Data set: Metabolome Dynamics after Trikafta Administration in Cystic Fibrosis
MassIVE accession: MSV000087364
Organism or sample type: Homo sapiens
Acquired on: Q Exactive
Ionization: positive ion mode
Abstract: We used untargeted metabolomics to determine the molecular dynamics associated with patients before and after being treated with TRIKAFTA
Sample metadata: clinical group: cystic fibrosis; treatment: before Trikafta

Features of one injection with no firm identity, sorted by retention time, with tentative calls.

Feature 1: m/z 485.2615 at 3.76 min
large [40-100%] | 243.1337 [C11H19N2O4+]	86.0964 [C5H12N+]	84.0444 [C4H6NO+]	197.1285 [C10H17N2O2+]
medium [10-40%] | 132.1019 [C6H14NO2+]	70.0652 [C4H8N+]	129.0659 [C5H9N2O2+]	229.1543 [C11H21N2O3+]
small [0-10%] | 69.0700 [C5H9+]	225.1234 [C11H17N2O3+]
Annotation: Best ion formula, uncertain: C22H37N4O8+. This ion alone may not settle the call.

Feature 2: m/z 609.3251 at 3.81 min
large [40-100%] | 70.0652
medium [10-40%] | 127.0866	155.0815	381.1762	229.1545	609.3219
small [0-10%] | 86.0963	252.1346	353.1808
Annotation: Small ions: 155.0815 C7H11N2O2+, 127.0866 C6H11N2O+, 86.0963 C5H12N+, 70.0652 C4H8N+. Candidate ion formulas, none certain: C28H45N6O9+ (score 0.16, explains 96%). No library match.

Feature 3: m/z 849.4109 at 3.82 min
large [40-100%] | 110.0713 [C5H8N3+]	70.0652 [C4H8N+]	849.4105 [C37H57N10O13+ (precursor)]
small [0-10%] | 348.1662	502.2501	83.0604 [C4H7N2+]	93.0447 [C5H5N2+]	213.0870 [C9H13N2O4+]	86.0963 [C5H12N+]
Annotation: Likely formula C37H56N10O13 ([M+H]+, ion C37H57N10O13+). Likely class: Polypeptides.

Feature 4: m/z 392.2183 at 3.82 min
large [40-100%] | 70.0652 [C4H8N+]	229.1546 [C11H21N2O3+]
medium [10-40%] | 136.0758 [C8H10NO+]	392.2175 [C20H30N3O5+ (precursor)]	261.1233 [C14H17N2O3+]
small [0-10%] | 233.1284 [C13H17N2O2+]	91.0543 [C7H7+]	119.0492 [C8H7O+]	86.0964 [C5H12N+]
Annotation: Tentatively Tyr-Pro-Ile, CCC(C)C(NC(=O)C1CCCN1C(=O)C(N)Cc1ccc(O)cc1)C(=O)O or a related isomer (C20H29N3O5, [M+H]+).
Chance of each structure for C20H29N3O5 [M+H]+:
- Tyr-Pro-Ile, CCC(C)C(NC(=O)C1CCCN1C(=O)C(N)Cc1ccc(O)cc1)C(=O)O 19%
- Tyr-Pro-Leu, CC(C)CC(NC(=O)C1CCCN1C(=O)C(N)Cc1ccc(O)cc1)C(=O)O 18%
- something else 63%

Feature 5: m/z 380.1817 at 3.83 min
large [40-100%] | 120.0809 [C8H10N+]	235.1077 [C12H15N2O3+]
medium [10-40%] | 130.0652 [C9H8N+]	175.0867 [C10H11N2O+]	263.1026 [C13H15N2O4+]	72.0808 [C4H10N+]
small [0-10%] | 91.0542 [C7H7+]	190.0864 [C11H12NO2+]	88.0393 [C3H6NO2+]	172.0758 [C11H10NO+]	144.0809 [C10H10N+]	217.0970 [C12H13N2O2+]	118.0864 [C5H12NO2+]	86.0965 [C5H12N+]	98.0235 [C4H4NO2+]
Annotation: Tentatively Asp-Phe-Val, CC(C)C(NC(=O)C(Cc1ccccc1)NC(=O)C(N)CC(=O)O)C(=O)O or a related isomer (C18H25N3O6, [M+H]+).
Chance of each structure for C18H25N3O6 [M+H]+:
- Asp-Phe-Val, CC(C)C(NC(=O)C(Cc1ccccc1)NC(=O)C(N)CC(=O)O)C(=O)O 66%
- something else 34%

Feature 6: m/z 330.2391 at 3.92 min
large [40-100%] | 72.0808 [C4H10N+]	86.0964 [C5H12N+]	185.1649 [C10H21N2O+]
medium [10-40%] | 213.1597 [C11H21N2O2+]
small [0-10%] | 171.1492 [C9H19N2O+]	199.1440 [C10H19N2O2+]	217.1546 [C10H21N2O3+]	55.0546 [C4H7+]
Annotation: Tentatively Val-Val-Ile, CCC(C)C(NC(=O)C(NC(=O)C(N)C(C)C)C(C)C)C(=O)O or a related isomer (C16H31N3O4, [M+H]+).
Chance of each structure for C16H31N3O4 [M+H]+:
- Val-Val-Ile, CCC(C)C(NC(=O)C(NC(=O)C(N)C(C)C)C(C)C)C(=O)O 21%
- Val-Ile-Val, CCC(C)C(NC(=O)C(N)C(C)C)C(=O)NC(C(=O)O)C(C)C 13%
- something else 66%

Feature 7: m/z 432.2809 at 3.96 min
large [40-100%] | 89.0597 [C4H9O2+]	133.0860 [C6H13O3+]
medium [10-40%] | 415.2532 [C18H39O10+]	177.1121 [C8H17O4+]
small [0-10%] | 87.0441 [C4H7O2+]	221.1382 [C10H21O5+]
Annotation: Likely Nonaethylene glycol, OCCOCCOCCOCCOCCOCCOCCOCCOCCO (C18H38O10, [M+NH4]+).
Chance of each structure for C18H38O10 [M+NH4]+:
- Nonaethylene glycol, OCCOCCOCCOCCOCCOCCOCCOCCOCCO 88%
- something else 12%

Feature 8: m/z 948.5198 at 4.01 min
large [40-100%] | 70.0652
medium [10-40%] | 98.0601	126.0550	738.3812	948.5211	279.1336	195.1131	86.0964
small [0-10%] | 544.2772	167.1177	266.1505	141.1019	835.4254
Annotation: Small ions: 167.1177 C9H15N2O+, 126.0550 C6H8NO2+, 98.0601 C5H8NO+, 86.0964 C5H12N+, 70.0652 C4H8N+. No formula scored well. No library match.

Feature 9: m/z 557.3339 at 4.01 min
large [40-100%] | 120.0809 [C8H10N+]	86.0964 [C5H12N+]	279.1703 [C15H23N2O3+]
small [0-10%] | 166.0864 [C9H12NO2+]	70.0652 [C4H8N+]
Annotation: Best ion formula, uncertain: C30H45N4O6+. A better scan would help confirm this.

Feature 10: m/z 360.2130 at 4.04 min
large [40-100%] | 201.1234 [C9H17N2O3+]	86.0964 [C5H12N+]
medium [10-40%] | 229.1182 [C10H17N2O4+]	156.1021 [C8H14NO2+]	88.0393 [C3H6NO2+]	141.1023 [C7H13N2O+]	69.0700 [C5H9+]
small [0-10%] | 183.1128 [C9H15N2O2+]	96.0808 [C6H10N+]	132.1020 [C6H14NO2+]	200.1395 [C9H18N3O2+]	98.0236 [C4H4NO2+]
Annotation: Tentatively Asp-Leu-Ile, CCC(C)C(NC(=O)C(CC(C)C)NC(=O)C(N)CC(=O)O)C(=O)O or a related isomer (C16H29N3O6, [M+H]+).
Chance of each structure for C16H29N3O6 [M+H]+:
- Asp-Ile-Ile, CCC(C)C(NC(=O)C(NC(=O)C(N)CC(=O)O)C(C)CC)C(=O)O 11%
- Asp-Leu-Ile, CCC(C)C(NC(=O)C(CC(C)C)NC(=O)C(N)CC(=O)O)C(=O)O 8%
- Asp-Leu-Leu, CC(C)CC(NC(=O)C(CC(C)C)NC(=O)C(N)CC(=O)O)C(=O)O 7%
- Asp-Ile-Leu, CCC(C)C(NC(=O)C(N)CC(=O)O)C(=O)NC(CC(C)C)C(=O)O 7%
- something else 67%

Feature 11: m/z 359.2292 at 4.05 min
large [40-100%] | 86.0964 [C5H12N+]	200.1392 [C9H18N3O2+]
medium [10-40%] | 228.1343 [C10H18N3O3+]	70.0652 [C4H8N+]	173.1284 [C8H17N2O2+]	155.1177 [C8H15N2O+]	183.1123 [C9H15N2O2+]
small [0-10%] | 141.1022 [C7H13N2O+]	87.0553 [C3H7N2O+]	132.1024 [C6H14NO2+]	143.1178 [C7H15N2O+]	138.0912 [C8H12NO+]	69.0699 [C5H9+]	60.0445 [C2H6NO+]	98.0236 [C4H4NO2+]	245.1847	325.1742	113.1072 [C6H13N2+]
Annotation: Tentatively Asn-Leu-Ile, CCC(C)C(NC(=O)C(CC(C)C)NC(=O)C(N)CC(N)=O)C(=O)O or a related isomer (C16H30N4O5, [M+H]+).

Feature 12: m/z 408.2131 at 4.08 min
large [40-100%] | 120.0808 [C8H10N+]	86.0964 [C5H12N+]	166.0863 [C9H12NO2+]	215.1390 [C10H19N2O3+]
medium [10-40%] | 84.0444 [C4H6NO+]	132.1019 [C6H14NO2+]	197.1285 [C10H17N2O2+]	102.0550 [C4H8NO2+]	243.1335 [C11H19N2O4+]	231.1128 [C13H15N2O2+]	249.1234 [C13H17N2O3+]	129.0659 [C5H9N2O2+]
small [0-10%] | 69.0699 [C5H9+]	170.1172 [C9H16NO2+]	225.1234 [C11H17N2O3+]	186.0912 [C12H12NO+]	277.1180 [C14H17N2O4+]	259.1072 [C14H15N2O3+]
Annotation: Tentatively Glu-Ile-Phe, CCC(C)C(NC(=O)C(N)CCC(=O)O)C(=O)NC(Cc1ccccc1)C(=O)O or a related isomer (C20H29N3O6, [M+H]+). Likely class: Polypeptides.
Chance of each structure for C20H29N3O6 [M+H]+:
- Glu-Leu-Phe, CC(C)CC(NC(=O)C(N)CCC(=O)O)C(=O)NC(Cc1ccccc1)C(=O)O 30%
- Glu-Ile-Phe, CCC(C)C(NC(=O)C(N)CCC(=O)O)C(=O)NC(Cc1ccccc1)C(=O)O 28%
- something else 42%

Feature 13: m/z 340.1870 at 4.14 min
large [40-100%] | 116.0707 [C5H10NO2+]	70.0652 [C4H8N+]
medium [10-40%] | 86.0964 [C5H12N+]	84.0444 [C4H6NO+]	197.1285 [C10H17N2O2+]
Annotation: Tentatively CCC(C)C(NC(=O)C1CCC(=O)N1)C(=O)N1CCCC1C(=O)O or a related isomer (C16H25N3O5, [M+H]+).
Chance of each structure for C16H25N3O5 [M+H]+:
- CCC(C)C(NC(=O)C1CCC(=O)N1)C(=O)N1CCCC1C(=O)O 60%
- CC(C)CC(NC(=O)C1CCC(=O)N1)C(=O)N1CCCC1C(=O)O 11%
- something else 29%

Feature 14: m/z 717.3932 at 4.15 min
large [40-100%] | 70.0652 [C4H8N+]
medium [10-40%] | 717.3954 [C34H53N8O9+ (precursor)]	115.0864 [C5H11N2O+]	86.0965 [C5H12N+]
small [0-10%] | 120.0810 [C8H10N+]	212.1390 [C10H18N3O2+]	515.3002	113.0709 [C5H9N2O+]	229.1541 [C11H21N2O3+]	238.1168	351.2010 [C16H31O8+]	72.0807 [C4H10N+]	203.1031	183.1480	210.1231 [C10H16N3O2+]	84.0807 [C5H10N+]	126.0554 [C6H8NO2+]
Annotation: Best ion formula, uncertain: C34H53N8O9+. This ion alone may not settle the call.

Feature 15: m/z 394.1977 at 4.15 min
large [40-100%] | 120.0808 [C8H10N+]	235.1075 [C12H15N2O3+]
medium [10-40%] | 86.0964 [C5H12N+]	130.0651 [C9H8N+]	263.1025 [C13H15N2O4+]	175.0866 [C10H11N2O+]	70.0652 [C4H8N+]
small [0-10%] | 132.1020 [C6H14NO2+]	190.0860 [C11H12NO2+]	91.0543 [C7H7+]	88.0393 [C3H6NO2+]	172.0758 [C11H10NO+]	144.0807 [C10H10N+]	217.0967 [C12H13N2O2+]
Annotation: Likely formula C19H27N3O6 ([M+H]+, ion C19H28N3O6+). Likely class: Polypeptides.
Chance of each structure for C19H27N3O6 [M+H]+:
- Asp-Phe-Leu, CC(C)CC(NC(=O)C(Cc1ccccc1)NC(=O)C(N)CC(=O)O)C(=O)O 30%
- Asp-Phe-Ile, CCC(C)C(NC(=O)C(Cc1ccccc1)NC(=O)C(N)CC(=O)O)C(=O)O 18%
- something else 52%

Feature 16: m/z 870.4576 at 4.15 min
large [40-100%] | 70.0651 [C4H8N+]
medium [10-40%] | 628.3298	213.0868 [C9H13N2O4+]	398.1653	86.0964 [C5H12N+]	185.0917 [C8H13N2O3+]
small [0-10%] | 84.0444 [C4H6NO+]	287.1346	270.1080 [C11H16N3O5+]	739.3654	72.0808 [C4H10N+]	870.4534 [C38H64N9O14+ (precursor)]	101.0708 [C4H9N2O+]	497.2354	640.2921	721.3501 [C32H49N8O11+]	186.0873 [C7H12N3O3+]
Annotation: Likely formula C38H63N9O14 ([M+H]+, ion C38H64N9O14+). Likely class: Polypeptides.

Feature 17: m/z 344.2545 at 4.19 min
large [40-100%] | 86.0964 [C5H12N+]	72.0808 [C4H10N+]
medium [10-40%] | 199.1807 [C11H23N2O+]	185.1647 [C10H21N2O+]	213.1595 [C11H21N2O2+]	227.1751 [C12H23N2O2+]
small [0-10%] | 231.1694 [C11H23N2O3+]
Annotation: Tentatively Val-Leu-Ile, CCC(C)C(NC(=O)C(CC(C)C)NC(=O)C(N)C(C)C)C(=O)O or a related isomer (C17H33N3O4, [M+H]+).

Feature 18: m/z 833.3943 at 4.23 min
large [40-100%] | 110.0713 [C5H8N3+]	70.0651 [C4H8N+]
medium [10-40%] | 833.3879 [C40H53N10O10+ (precursor)]	155.0929 [C6H11N4O+]	278.1254 [C12H16N5O3+]
small [0-10%] | 83.0603 [C4H7N2+]	252.1453 [C11H18N5O2+]	571.2599	295.1507	389.1579	120.0808 [C8H10N+]	205.1075	93.0448 [C5H5N2+]	816.3623	263.1380	790.3881 [C39H52N9O9+]	234.1351 [C11H16N5O+]
Annotation: Likely formula C40H52N10O10 ([M+H]+, ion C40H53N10O10+).
Chance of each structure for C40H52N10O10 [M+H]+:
- NC(=O)NCCCC(NC(=O)C(N)Cc1cnc[nH]1)C(=O)NC(CCC(=O)O)C(=O)NC(Cc1ccccc1)C(=O)N1CCCC1C(=O)NC(Cc1ccccc1)C(=O)O (in silico) 20%
- something else 80%

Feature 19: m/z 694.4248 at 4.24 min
large [40-100%] | 110.0713 [C5H8N3+]	694.4240 [C32H56N9O8+ (precursor)]	70.0651 [C4H8N+]
medium [10-40%] | 86.0964 [C5H12N+]	223.1552 [C11H19N4O+]	178.1338 [C10H16N3+]	251.1503 [C12H19N4O2+]	361.1969	563.3265
small [0-10%] | 492.2906	379.2088	83.0602 [C4H7N2+]	344.1714	229.1546 [C11H21N2O3+]	84.0444 [C4H6NO+]	95.0603 [C5H7N2+]	242.1494 [C11H20N3O3+]	233.1401 [C12H17N4O+]	138.0661 [C6H8N3O+]	444.2826	302.1607	206.1290 [C11H16N3O+]	676.4144 [C32H54N9O7+]
Annotation: Likely formula C32H55N9O8 ([M+H]+, ion C32H56N9O8+).
